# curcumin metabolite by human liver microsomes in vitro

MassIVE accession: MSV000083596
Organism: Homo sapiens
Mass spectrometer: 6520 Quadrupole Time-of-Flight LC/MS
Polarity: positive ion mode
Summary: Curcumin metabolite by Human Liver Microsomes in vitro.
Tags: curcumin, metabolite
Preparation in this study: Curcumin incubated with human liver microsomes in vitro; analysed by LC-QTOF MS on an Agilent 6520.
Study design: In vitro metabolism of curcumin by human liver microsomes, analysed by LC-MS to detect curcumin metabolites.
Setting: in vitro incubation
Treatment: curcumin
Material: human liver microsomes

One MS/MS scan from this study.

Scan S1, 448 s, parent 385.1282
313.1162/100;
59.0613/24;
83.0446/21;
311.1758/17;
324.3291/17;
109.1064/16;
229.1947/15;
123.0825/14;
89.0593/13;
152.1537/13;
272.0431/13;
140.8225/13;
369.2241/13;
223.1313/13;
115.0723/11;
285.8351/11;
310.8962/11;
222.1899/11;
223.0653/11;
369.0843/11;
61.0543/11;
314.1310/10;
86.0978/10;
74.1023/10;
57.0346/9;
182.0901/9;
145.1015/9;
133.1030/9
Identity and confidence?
By mass alone: 145.1015 C11H13+, 89.0593 C4H9O2+.
